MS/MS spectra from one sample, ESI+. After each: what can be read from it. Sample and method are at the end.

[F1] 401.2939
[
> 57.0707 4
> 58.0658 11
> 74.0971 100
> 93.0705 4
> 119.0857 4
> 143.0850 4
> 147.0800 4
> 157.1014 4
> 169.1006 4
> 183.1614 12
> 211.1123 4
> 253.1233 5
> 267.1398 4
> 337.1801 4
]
Fragments with one fitting formula: 74.0971 C4H12N+, 58.0658 C3H8N+. Formula: undetermined. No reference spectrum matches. RT 420 s.

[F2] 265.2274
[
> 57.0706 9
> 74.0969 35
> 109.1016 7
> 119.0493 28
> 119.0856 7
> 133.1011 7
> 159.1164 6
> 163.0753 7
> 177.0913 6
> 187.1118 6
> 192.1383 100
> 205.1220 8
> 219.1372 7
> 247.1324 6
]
Best ion formula, uncertain: C16H29N2O+. This ion alone may not settle the call. (p = 0.56). RT 422 s.
Annotated peaks: 192.1383: C12H18NO+ (loss of C4H11N); 133.1011: C10H13+ (loss of C6H16N2O); 119.0856: C9H11+ (loss of C7H18N2O); 119.0493: C8H7O+ (loss of C8H22N2); 109.1016: C8H13+ (loss of C8H16N2O); 74.0969: C4H12N+ (loss of C12H17NO); 57.0706: C4H9+

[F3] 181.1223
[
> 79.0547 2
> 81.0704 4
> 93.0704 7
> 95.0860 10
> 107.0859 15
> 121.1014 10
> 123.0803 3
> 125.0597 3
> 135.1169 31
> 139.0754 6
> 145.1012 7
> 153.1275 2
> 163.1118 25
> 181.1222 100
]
[M+H]+ of C11H16O2, probably Dihydroactinidiolide, CC1(C)CCCC2(C)OC(=O)C=C12. Class: Benzofurans. (p = 0.84). RT 424 s.
Structure candidates for C11H16O2 [M+H]+, most likely first: Dihydroactinidiolide, CC1(C)CCCC2(C)OC(=O)C=C12, p=84%; something else, p=16%
Annotated peaks: 181.1222: precursor; 163.1118: C11H15O+ (loss of H2O); 153.1275: C10H17O+ (loss of CO); 145.1012: C11H13+ (loss of 2 H2O); 139.0754: C8H11O2+ (loss of C3H6); 135.1169: C10H15+ (loss of CH2O2); 125.0597: C7H9O2+ (loss of C4H8); 123.0803: C8H11O+ (loss of C3H6O); 121.1014: C9H13+ (loss of C2H4O2); 107.0859: C8H11+ (loss of C3H6O2); 95.0860: C7H11+ (loss of C4H6O2); 93.0704: C7H9+ (loss of C4H8O2); 81.0704: C6H9+ (loss of C5H8O2); 79.0547: C6H7+ (loss of C5H10O2)

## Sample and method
Source given for the study: environmental samples
Instrument: Q Exactive
Preparation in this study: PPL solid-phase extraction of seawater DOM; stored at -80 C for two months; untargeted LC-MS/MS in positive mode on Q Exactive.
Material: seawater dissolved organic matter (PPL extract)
Setting: CTD cast seawater
Method: LC-MS/MS positive mode, Q Exactive
Study: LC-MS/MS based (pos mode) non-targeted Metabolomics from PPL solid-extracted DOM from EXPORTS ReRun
